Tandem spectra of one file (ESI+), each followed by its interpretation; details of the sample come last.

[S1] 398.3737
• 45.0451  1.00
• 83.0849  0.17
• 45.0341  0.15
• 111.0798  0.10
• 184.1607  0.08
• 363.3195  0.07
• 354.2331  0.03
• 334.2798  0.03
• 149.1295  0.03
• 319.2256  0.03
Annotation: By mass alone: 83.0849 C6H11+, 45.0341 C2H5O+. Tentative formulas, best first: C23H48N3O2+ (63% of fragment height). tR 2426 s.

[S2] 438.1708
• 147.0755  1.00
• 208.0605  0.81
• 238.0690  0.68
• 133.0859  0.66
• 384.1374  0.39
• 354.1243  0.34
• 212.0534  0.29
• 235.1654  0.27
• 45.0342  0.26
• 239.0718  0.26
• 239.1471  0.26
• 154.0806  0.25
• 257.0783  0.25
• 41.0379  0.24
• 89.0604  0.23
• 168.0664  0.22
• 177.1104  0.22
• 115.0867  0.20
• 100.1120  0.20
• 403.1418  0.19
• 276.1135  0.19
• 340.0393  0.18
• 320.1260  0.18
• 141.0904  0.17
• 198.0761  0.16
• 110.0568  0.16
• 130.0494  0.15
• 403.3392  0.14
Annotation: Mass differences fit 3 H2O to 384.1374. By mass alone: 147.0755 C5H11N2O3+, 130.0494 C5H8NO3+, 115.0867 C5H11N2O+, 100.1120 C6H14N+, 89.0604 C4H9O2+, 45.0342 C2H5O+, 41.0379 C3H5+. tR 3528 s.

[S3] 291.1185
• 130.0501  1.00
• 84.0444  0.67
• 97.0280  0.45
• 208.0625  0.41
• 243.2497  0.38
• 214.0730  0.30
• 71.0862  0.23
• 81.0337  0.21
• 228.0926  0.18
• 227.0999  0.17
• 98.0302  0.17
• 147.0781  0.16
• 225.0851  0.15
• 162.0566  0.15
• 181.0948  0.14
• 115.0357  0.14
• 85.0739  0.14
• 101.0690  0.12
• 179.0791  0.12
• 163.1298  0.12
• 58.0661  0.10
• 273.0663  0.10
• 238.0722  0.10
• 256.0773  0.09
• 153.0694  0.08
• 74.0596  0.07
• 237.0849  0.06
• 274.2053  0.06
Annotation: Tentative composition C11H19N2O7+. Likely class: Carboxylic acids and derivatives. tR 2430 s.
Fragment ions: 238.0722 C11H12NO5+ | 130.0501 C5H8NO3+ | 97.0280 C5H5O2+ | 84.0444 C4H6NO+ | 81.0337 C5H5O+ | 74.0596 C3H8NO+ | 71.0862 C5H11+ | 58.0661 C3H8N+

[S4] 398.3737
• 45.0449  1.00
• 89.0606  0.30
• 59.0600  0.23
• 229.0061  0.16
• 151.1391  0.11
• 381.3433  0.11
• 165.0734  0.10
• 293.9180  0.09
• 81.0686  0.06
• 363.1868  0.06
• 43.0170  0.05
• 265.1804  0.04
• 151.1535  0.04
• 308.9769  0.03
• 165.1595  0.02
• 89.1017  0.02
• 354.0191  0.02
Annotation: Tentative formulas, best first: C23H48N3O2+ (42% of fragment height). The first would be C23H47N3O2 as [M+H]+. If C23H48N3O2+: assigned ions: 59.0600 C2H7N2+, 43.0170 C2H3O+. tR 3318 s.

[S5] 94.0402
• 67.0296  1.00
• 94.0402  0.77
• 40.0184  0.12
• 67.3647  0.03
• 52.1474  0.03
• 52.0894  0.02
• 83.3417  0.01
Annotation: Ion C4H4N3+, likely [M+H]+ of C4H3N3; structure open. tR 5850 s.
Fragment ions: 94.0402 precursor | 67.0296 C3H3N2+ | 40.0184 C2H2N+
Candidates for C4H3N3 [M+H]+, with the chance of each: 2-(aminomethylidene)propanedinitrile, N#CC(C#N)=CN: 25% | 2-cyanoethanimidoyl cyanide, N#CCC(=N)C#N: 9% | 2-(cyanomethylideneamino)acetonitrile, N#CC=NCC#N: 9% | other: 57%

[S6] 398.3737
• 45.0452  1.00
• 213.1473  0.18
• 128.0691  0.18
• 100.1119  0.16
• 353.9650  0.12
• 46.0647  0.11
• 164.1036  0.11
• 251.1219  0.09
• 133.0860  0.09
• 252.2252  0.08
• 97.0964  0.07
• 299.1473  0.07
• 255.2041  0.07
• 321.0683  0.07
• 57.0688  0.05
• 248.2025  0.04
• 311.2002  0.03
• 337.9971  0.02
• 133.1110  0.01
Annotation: By mass alone: 100.1119 C6H14N+, 57.0688 C4H9+, 46.0647 C2H8N+. Tentative formulas, best first: C23H48N3O2+ (40% of fragment height). tR 2614 s.

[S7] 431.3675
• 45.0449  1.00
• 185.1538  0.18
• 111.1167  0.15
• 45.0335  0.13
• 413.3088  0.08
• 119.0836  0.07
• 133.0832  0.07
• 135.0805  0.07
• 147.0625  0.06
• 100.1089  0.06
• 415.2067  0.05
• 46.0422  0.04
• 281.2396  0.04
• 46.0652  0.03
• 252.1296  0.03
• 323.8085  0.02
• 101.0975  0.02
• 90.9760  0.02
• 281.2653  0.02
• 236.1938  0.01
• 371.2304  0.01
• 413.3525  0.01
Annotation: By mass alone: 111.1167 C8H15+, 45.0335 C2H5O+. tR 2736 s.

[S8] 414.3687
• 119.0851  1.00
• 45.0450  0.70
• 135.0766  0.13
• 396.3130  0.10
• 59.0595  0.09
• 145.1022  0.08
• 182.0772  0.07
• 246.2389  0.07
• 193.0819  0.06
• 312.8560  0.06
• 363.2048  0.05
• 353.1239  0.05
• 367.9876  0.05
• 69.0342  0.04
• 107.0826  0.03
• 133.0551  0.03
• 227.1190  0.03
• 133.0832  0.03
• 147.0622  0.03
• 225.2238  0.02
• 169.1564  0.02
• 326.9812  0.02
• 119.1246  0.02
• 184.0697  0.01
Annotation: By mass alone: 119.0851 C9H11+, 59.0595 C2H7N2+. Tentative formulas, best first: C23H48N3O3+ (48% of fragment height). tR 3680 s.

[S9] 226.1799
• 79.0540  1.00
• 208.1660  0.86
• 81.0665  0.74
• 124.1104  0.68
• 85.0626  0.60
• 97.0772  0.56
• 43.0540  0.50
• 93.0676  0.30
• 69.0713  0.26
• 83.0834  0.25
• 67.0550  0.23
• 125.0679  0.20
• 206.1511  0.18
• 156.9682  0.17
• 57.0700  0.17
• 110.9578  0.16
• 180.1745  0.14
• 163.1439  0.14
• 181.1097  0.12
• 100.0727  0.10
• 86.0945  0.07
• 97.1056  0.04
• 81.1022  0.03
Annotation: The ion is C13H24NO2+. Some main peaks are unassigned, so the spectrum may be mixed. tR 3193 s.

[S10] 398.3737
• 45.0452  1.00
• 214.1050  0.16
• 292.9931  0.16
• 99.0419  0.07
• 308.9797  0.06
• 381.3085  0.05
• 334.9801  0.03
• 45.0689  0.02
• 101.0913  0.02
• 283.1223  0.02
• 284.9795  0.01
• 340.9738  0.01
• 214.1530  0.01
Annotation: Tentative formulas, best first: C23H48N3O2+ (41% of fragment height). tR 2792 s.

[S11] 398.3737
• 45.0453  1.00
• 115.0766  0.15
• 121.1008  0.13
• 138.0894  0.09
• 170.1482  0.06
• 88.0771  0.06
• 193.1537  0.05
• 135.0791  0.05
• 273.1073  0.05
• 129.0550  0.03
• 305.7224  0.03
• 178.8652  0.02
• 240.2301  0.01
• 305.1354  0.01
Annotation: By mass alone: 121.1008 C9H13+. Tentative formulas, best first: C23H48N3O2+ (41% of fragment height). tR 2460 s.

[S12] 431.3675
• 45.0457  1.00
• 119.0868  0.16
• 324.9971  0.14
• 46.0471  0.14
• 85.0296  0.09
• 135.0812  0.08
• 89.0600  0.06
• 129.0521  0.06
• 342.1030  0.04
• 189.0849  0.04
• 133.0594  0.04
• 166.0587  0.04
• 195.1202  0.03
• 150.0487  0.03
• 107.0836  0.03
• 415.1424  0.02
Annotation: By mass alone: 135.0812 C9H11O+, 89.0600 C4H9O2+. tR 3540 s.

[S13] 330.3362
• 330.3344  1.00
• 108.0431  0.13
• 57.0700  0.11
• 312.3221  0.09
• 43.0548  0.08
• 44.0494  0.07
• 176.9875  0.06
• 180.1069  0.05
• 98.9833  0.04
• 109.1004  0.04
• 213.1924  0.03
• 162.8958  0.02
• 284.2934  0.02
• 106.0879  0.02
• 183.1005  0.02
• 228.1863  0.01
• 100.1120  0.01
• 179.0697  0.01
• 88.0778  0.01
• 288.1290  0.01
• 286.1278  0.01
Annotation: Tentative composition C20H44NO2+. This scan alone may not settle the call. tR 6495 s.

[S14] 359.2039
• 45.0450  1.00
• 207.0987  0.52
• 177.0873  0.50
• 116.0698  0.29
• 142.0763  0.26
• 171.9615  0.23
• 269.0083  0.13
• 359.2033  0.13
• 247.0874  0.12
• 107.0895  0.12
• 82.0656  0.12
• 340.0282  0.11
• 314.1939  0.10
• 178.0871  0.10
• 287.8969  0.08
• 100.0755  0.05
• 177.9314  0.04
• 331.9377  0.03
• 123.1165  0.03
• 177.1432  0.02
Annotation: By mass alone: 116.0698 C5H10NO2+, 82.0656 C5H8N+. tR 2532 s.

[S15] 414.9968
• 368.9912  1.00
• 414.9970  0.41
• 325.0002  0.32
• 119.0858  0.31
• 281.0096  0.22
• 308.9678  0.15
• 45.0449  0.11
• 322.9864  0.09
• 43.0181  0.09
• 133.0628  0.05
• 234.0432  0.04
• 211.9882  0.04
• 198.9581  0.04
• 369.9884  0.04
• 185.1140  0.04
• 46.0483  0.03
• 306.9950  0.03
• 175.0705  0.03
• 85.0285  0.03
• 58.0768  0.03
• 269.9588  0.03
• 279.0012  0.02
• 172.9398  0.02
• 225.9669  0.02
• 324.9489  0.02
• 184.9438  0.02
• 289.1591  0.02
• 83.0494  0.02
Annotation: Mass differences fit CH2O2 to 368.9912. By mass alone: 119.0858 C9H11+, 43.0181 C2H3O+. tR 3796 s.

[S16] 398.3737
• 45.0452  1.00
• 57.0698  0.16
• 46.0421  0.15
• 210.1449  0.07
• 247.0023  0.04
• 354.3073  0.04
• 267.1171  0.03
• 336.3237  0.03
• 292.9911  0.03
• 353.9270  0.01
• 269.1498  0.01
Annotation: By mass alone: 57.0698 C4H9+. Tentative formulas, best first: C23H48N3O2+ (62% of fragment height). tR 2745 s.

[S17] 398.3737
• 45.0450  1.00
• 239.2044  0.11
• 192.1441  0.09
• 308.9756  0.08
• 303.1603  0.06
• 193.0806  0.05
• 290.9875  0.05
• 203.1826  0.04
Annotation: Tentative formulas, best first: C23H48N3O2+ (36% of fragment height). tR 3262 s.

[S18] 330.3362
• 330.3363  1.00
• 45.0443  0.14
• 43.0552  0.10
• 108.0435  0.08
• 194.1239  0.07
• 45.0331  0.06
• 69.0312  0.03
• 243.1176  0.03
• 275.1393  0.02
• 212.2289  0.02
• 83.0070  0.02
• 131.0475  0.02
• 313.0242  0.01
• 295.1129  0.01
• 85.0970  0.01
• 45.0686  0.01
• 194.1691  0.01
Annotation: Tentative composition C20H44NO2+. This scan alone may not settle the call. tR 6248 s.

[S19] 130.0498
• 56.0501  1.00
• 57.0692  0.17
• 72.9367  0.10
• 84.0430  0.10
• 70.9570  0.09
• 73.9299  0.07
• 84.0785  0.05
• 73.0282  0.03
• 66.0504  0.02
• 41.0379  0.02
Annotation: Tentative composition C5H8NO3+. May be an in-source fragment. tR 3529 s.
Fragment ions: 56.0501 C3H6N+

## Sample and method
Species: Homo sapiens
Instrument: 6545 Q-TOF LC/MS
Study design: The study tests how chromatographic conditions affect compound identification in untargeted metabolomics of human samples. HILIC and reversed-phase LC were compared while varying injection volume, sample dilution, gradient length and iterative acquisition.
This injection: dose: 5 uL injection
Title: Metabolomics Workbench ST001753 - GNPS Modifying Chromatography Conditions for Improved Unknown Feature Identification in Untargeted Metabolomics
